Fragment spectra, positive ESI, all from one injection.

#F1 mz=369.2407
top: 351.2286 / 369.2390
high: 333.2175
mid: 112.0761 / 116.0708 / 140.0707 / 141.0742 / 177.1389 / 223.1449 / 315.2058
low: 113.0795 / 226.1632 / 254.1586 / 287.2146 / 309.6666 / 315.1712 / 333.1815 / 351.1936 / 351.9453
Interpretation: Likely formula C19H32N2O5 ([M+H]+, ion C19H33N2O5+). Confidence 0.82. tR 4.4 min.
Possible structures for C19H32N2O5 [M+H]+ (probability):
- O=C(O)CCCCCCC1C(=O)NC(=O)N1CCC(O)C1CCCCC1, p=0.37
- something else, p=0.63

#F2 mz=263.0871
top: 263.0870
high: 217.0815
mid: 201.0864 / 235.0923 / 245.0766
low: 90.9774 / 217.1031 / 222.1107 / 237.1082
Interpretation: Neutral losses: H2O to 245.0766, CO to 235.0923, CH2O2 to 217.0815. tR 4.4 min.

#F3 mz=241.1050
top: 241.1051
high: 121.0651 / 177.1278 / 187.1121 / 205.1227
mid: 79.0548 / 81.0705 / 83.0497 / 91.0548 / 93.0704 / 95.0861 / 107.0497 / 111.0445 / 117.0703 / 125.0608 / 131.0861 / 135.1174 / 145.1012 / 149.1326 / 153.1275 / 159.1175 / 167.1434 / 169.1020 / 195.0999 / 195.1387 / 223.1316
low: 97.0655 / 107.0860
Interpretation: The ion is C10H18NaO5+. This ion alone may not settle the call. tR 4.5 min.

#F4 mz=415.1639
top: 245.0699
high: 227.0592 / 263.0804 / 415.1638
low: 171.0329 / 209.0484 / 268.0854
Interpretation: Not annotated. tR 4.9 min.

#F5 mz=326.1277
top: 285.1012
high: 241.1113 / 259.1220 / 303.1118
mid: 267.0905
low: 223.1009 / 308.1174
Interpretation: Likely metal adduct ion. Confidence 0.54. tR 5.0 min.

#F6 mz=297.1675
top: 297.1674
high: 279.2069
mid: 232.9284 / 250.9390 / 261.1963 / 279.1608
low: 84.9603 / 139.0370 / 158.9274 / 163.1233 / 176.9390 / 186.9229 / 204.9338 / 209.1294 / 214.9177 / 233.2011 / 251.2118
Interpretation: Likely inorganic or metal-containing ion. A better scan would help confirm this. Confidence 0.78. tR 5.0 min.

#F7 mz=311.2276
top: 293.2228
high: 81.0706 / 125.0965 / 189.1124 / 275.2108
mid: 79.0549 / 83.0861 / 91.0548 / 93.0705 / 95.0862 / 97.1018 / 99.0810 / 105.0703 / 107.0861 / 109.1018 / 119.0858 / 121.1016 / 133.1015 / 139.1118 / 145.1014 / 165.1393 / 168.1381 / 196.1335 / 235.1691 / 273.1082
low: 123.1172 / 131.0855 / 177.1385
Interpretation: Small ions: 107.0861 C8H11+, 97.1018 C7H13+, 81.0706 C6H9+. tR 5.1 min.

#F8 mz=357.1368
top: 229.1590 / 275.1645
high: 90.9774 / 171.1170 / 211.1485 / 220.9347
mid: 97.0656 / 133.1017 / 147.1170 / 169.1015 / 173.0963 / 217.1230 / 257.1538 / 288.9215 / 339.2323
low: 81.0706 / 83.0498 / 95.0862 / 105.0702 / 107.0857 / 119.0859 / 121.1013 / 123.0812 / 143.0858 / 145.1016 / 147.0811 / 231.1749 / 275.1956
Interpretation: Small ions: 171.1170 C13H15+, 169.1015 C13H13+, 97.0656 C6H9O+. tR 5.4 min.

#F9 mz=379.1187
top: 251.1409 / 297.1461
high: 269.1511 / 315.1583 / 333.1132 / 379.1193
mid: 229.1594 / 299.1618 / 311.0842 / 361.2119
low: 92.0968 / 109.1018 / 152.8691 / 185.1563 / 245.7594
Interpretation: Ion formula probably C17H24NaO6S+. This ion alone may not settle the call. Confidence 0.69. tR 5.4 min.

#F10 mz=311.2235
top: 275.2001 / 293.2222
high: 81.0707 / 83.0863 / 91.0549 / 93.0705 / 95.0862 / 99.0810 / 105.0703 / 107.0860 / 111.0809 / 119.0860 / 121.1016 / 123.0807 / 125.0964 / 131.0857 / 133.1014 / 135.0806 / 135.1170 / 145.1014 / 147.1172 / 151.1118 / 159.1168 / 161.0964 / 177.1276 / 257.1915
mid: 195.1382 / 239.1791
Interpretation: Ion formula probably C18H31O4+. A better scan would help confirm this. Confidence 0.89. tR 5.4 min.

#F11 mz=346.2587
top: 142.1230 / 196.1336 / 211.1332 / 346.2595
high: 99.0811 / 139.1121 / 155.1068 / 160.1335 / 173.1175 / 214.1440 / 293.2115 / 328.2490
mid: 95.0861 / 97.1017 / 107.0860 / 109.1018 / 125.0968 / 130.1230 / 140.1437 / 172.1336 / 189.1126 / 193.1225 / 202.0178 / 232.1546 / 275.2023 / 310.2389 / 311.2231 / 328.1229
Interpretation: Likely formula C18H35NO5 ([M+H]+, ion C18H36NO5+). Confidence 0.88. tR 5.4 min.

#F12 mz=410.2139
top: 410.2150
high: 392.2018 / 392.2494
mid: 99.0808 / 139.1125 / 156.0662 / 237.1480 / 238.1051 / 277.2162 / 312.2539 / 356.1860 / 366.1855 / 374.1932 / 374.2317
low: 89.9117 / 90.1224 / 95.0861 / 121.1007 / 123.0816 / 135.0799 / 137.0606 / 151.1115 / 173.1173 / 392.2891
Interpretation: Neutral losses: 2 H2O to 374.1932. Small ions: 156.0662 C7H10NO3+, 139.1125 C9H15O+, 99.0808 C6H11O+. tR 5.5 min.

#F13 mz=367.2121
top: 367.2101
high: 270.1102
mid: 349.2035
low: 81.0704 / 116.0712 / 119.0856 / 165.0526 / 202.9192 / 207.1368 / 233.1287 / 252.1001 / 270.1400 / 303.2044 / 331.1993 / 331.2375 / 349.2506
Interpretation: Candidate ion formulas, none certain: C20H31O6+ 0.91. The first would be C20H30O6 as [M+H]+. Neutral losses: H2O to 349.2035. tR 5.6 min.

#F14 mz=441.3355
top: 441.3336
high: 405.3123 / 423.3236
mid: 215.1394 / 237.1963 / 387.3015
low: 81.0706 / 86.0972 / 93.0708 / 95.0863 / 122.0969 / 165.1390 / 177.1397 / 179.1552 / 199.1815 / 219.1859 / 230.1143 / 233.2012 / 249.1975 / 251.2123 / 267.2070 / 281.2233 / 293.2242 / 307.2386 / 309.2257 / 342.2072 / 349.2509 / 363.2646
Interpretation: Small ions: 165.1390 C10H17N2+, 86.0972 C5H12N+. tR 5.6 min.

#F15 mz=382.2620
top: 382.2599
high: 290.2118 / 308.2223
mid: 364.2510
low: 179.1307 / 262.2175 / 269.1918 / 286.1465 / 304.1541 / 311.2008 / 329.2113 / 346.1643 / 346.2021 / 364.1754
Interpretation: Ion formula probably C21H36NO5+. Confidence 0.67. tR 5.6 min.
Possible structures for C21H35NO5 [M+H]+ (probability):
- 2,3-dihydroxypropyl 4-(11-hydroxyundecylamino)benzoate, O=C(OCC(O)CO)c1ccc(NCCCCCCCCCCCO)cc1, p=0.15
- something else, p=0.85

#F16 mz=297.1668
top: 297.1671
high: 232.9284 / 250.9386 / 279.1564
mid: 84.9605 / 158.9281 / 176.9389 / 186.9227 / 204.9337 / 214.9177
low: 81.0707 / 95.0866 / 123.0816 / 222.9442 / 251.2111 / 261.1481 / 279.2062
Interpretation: Likely inorganic or metal-containing ion. Confidence 0.80. tR 5.6 min.

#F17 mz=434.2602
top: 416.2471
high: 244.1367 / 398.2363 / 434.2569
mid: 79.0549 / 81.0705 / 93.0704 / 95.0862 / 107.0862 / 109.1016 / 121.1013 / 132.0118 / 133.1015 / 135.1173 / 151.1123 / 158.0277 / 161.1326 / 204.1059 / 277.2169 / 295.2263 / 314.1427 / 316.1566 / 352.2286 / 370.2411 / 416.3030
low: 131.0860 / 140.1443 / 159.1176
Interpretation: Likely formula C21H39NO6S ([M+H]+, ion C21H40NO6S+). Confidence 0.89. tR 5.7 min.

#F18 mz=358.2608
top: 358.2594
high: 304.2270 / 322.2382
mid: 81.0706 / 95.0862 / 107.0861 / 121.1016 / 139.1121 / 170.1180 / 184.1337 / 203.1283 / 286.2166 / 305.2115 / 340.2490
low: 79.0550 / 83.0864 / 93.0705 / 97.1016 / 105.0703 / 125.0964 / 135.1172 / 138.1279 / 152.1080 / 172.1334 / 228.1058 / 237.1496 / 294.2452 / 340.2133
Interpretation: Likely formula C19H35NO5 ([M+H]+, ion C19H36NO5+). Confidence 0.74. tR 5.7 min.

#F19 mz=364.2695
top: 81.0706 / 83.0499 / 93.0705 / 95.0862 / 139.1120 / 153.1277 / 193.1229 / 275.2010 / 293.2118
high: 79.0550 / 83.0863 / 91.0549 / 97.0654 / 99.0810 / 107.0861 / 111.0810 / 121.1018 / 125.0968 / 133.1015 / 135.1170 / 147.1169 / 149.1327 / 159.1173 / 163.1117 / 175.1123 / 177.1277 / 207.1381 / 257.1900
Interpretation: Tentatively the lipid FA 18:1;O4 (C18H34O6, [M+NH4]+). Confidence 0.58. tR 5.7 min.

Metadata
Source: Mus musculus
Mass spectrometer: Q Exactive
Sample metadata: treatment: iron-enriched diet (0.6% Fe); health: healthy; extract: methanol-water (4:1); time: day 75; material: feces; method: C18 reverse phase, positive ESI, Q Exactive
Data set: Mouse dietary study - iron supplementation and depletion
Tags: Dietary study, iron, metals
Accession: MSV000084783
